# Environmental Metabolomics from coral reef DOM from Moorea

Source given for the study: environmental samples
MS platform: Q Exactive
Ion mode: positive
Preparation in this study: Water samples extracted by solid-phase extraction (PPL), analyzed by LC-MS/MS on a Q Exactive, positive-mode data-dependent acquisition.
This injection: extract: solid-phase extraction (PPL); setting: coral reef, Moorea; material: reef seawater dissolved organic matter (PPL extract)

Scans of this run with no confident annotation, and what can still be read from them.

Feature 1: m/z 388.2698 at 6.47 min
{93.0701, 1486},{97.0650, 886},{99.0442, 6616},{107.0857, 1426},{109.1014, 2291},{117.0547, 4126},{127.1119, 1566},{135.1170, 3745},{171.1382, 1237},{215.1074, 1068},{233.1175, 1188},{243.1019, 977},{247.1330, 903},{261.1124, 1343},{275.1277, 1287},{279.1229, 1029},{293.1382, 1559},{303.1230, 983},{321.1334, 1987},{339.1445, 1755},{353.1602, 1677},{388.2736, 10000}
By mass alone: 171.1382 C10H19O2+, 135.1170 C10H15+, 127.1119 C8H15O+, 117.0547 C5H9O3+, 109.1014 C8H13+, 107.0857 C8H11+, 99.0442 C5H7O2+, 97.0650 C6H9O+, 93.0701 C7H9+.

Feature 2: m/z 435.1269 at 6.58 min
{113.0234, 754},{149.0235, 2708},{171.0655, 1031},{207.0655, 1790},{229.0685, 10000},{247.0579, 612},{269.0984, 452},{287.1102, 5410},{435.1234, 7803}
By mass alone: 171.0655 C8H11O4+, 113.0234 C5H5O3+.

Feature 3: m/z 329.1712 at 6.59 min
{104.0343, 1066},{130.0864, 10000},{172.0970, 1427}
By mass alone: 172.0970 C8H14NO3+, 130.0864 C6H12NO2+, 104.0343 C3H6NO3+.

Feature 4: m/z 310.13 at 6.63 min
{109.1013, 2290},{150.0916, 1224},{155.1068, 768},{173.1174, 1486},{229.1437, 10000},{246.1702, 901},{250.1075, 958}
By mass alone: 173.1174 C9H17O3+, 155.1068 C9H15O2+, 150.0916 C9H12NO+, 109.1013 C8H13+.

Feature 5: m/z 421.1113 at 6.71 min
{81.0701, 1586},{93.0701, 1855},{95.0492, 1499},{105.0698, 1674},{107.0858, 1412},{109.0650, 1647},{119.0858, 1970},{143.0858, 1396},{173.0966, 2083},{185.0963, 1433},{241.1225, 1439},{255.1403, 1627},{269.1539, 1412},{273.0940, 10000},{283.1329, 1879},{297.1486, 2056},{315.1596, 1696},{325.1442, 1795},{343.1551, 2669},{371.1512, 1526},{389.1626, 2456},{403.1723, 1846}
By mass alone: 143.0858 C11H11+, 119.0858 C9H11+, 109.0650 C7H9O+, 107.0858 C8H11+, 105.0698 C8H9+, 95.0492 C6H7O+, 93.0701 C7H9+, 81.0701 C6H9+.

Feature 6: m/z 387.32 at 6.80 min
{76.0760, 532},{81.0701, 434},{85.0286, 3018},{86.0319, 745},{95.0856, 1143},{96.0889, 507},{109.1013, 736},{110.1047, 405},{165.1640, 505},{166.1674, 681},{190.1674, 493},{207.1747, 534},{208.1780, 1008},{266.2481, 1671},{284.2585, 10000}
By mass alone: 165.1640 C12H21+, 109.1013 C8H13+, 95.0856 C7H11+, 85.0286 C4H5O2+, 76.0760 C3H10NO+.

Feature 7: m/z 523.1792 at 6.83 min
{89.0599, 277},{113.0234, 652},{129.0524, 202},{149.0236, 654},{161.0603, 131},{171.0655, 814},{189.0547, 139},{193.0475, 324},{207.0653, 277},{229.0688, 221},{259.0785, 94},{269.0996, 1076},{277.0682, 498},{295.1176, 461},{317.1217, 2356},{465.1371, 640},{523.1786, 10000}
By mass alone: 171.0655 C8H11O4+, 113.0234 C5H5O3+, 89.0599 C4H9O2+.

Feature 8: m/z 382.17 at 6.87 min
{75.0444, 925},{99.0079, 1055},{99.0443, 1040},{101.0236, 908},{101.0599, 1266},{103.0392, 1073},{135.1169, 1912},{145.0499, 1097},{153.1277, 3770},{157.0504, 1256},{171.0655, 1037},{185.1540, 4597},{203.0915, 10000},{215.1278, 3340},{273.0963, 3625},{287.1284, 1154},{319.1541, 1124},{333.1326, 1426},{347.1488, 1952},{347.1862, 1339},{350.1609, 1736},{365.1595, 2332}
By mass alone: 171.0655 C8H11O4+, 153.1277 C10H17O+, 145.0499 C6H9O4+, 135.1169 C10H15+, 103.0392 C4H7O3+, 101.0599 C5H9O2+, 101.0236 C4H5O3+, 99.0443 C5H7O2+, 99.0079 C4H3O3+, 75.0444 C3H7O2+.

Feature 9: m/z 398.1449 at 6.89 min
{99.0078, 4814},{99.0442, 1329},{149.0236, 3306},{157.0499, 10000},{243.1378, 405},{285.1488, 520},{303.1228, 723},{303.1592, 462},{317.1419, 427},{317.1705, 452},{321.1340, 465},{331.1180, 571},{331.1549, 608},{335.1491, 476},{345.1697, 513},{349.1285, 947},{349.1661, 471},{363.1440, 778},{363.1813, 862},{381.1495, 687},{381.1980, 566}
By mass alone: 157.0499 C7H9O4+, 99.0442 C5H7O2+, 99.0078 C4H3O3+.

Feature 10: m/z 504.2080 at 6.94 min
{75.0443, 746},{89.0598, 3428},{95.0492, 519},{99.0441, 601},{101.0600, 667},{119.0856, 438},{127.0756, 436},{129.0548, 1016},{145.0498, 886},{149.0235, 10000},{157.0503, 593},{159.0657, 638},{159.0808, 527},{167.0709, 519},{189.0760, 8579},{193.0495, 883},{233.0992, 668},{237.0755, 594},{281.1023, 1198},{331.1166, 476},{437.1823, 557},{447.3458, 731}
By mass alone: 167.0709 C9H11O3+, 159.0657 C7H11O4+, 145.0498 C6H9O4+, 129.0548 C6H9O3+, 101.0600 C5H9O2+, 99.0441 C5H7O2+, 95.0492 C6H7O+, 89.0598 C4H9O2+, 75.0443 C3H7O2+.

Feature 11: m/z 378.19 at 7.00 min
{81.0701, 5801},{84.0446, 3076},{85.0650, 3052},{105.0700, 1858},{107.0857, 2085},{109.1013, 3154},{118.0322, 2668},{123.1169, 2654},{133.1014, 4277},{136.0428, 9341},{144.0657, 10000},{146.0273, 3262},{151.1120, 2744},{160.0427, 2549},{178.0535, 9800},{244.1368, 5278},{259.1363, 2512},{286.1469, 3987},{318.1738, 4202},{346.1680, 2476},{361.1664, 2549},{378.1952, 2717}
By mass alone: 151.1120 C10H15O+, 144.0657 C6H10NO3+, 133.1014 C10H13+, 123.1169 C9H15+, 109.1013 C8H13+, 107.0857 C8H11+, 105.0700 C8H9+, 85.0650 C5H9O+, 84.0446 C4H6NO+, 81.0701 C6H9+.

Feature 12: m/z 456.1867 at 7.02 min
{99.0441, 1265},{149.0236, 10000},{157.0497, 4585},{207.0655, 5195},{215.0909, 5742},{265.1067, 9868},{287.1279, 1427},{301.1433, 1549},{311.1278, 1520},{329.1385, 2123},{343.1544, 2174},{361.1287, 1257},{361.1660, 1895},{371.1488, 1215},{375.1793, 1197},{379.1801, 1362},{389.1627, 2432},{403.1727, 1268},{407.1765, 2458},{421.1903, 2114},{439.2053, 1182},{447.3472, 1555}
By mass alone: 157.0497 C7H9O4+, 99.0441 C5H7O2+.

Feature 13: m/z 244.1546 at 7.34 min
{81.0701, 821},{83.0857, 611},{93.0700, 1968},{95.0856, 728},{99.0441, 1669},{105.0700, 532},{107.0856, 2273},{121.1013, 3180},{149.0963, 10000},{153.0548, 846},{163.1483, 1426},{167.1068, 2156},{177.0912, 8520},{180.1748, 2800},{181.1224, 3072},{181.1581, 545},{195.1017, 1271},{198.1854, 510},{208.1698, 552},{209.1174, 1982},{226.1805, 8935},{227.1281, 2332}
By mass alone: 167.1068 C10H15O2+, 121.1013 C9H13+, 107.0856 C8H11+, 99.0441 C5H7O2+, 95.0856 C7H11+, 93.0700 C7H9+, 83.0857 C6H11+, 81.0701 C6H9+.

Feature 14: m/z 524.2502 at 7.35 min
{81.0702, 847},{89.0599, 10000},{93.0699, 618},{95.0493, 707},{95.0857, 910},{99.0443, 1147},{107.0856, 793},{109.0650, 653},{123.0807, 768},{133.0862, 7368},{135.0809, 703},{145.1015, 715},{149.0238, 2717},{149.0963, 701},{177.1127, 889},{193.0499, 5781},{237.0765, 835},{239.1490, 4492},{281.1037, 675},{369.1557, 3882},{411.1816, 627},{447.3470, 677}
By mass alone: 149.0963 C10H13O+, 145.1015 C11H13+, 135.0809 C9H11O+, 133.0862 C6H13O3+, 123.0807 C8H11O+, 109.0650 C7H9O+, 107.0856 C8H11+, 99.0443 C5H7O2+, 95.0857 C7H11+, 95.0493 C6H7O+, 93.0699 C7H9+, 89.0599 C4H9O2+, 81.0702 C6H9+.

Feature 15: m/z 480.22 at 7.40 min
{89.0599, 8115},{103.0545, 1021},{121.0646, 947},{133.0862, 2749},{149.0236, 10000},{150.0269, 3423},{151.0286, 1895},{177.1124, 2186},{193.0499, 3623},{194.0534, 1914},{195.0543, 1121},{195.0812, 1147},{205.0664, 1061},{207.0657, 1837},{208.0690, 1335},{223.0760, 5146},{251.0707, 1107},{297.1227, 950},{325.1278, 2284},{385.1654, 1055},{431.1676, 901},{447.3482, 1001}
By mass alone: 133.0862 C6H13O3+, 121.0646 C8H9O+, 103.0545 C8H7+, 89.0599 C4H9O2+.

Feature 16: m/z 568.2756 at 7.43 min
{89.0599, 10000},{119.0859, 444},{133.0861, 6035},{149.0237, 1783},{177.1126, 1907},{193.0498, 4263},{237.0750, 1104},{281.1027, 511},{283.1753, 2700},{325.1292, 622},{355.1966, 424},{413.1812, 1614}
By mass alone: 133.0861 C6H13O3+, 89.0599 C4H9O2+.

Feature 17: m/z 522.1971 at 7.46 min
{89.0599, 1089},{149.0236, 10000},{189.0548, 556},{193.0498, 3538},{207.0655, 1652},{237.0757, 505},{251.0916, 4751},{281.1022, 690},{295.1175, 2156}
By mass alone: 89.0599 C4H9O2+.

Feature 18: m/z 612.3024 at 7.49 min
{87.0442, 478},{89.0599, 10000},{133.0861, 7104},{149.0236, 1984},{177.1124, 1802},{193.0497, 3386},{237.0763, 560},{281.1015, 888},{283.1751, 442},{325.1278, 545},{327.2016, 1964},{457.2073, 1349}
By mass alone: 133.0861 C6H13O3+, 89.0599 C4H9O2+.

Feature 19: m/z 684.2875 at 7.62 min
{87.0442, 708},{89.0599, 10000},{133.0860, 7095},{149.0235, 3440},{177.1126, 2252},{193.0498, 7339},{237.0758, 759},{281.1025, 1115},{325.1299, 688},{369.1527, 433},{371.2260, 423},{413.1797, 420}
By mass alone: 133.0860 C6H13O3+, 89.0599 C4H9O2+, 87.0442 C4H7O2+.

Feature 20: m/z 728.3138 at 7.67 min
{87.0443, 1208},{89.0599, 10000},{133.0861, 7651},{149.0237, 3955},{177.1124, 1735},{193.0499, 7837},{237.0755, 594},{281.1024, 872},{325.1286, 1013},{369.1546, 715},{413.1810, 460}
By mass alone: 133.0861 C6H13O3+, 89.0599 C4H9O2+, 87.0443 C4H7O2+.

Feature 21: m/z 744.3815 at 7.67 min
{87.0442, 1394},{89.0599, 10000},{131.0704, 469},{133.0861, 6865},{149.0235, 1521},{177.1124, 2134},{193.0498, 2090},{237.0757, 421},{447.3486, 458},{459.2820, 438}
By mass alone: 133.0861 C6H13O3+, 89.0599 C4H9O2+, 87.0442 C4H7O2+.

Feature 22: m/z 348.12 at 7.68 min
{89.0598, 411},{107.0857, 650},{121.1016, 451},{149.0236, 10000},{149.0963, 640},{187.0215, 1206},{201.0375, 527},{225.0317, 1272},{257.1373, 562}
By mass alone: 149.0963 C10H13O+, 107.0857 C8H11+.
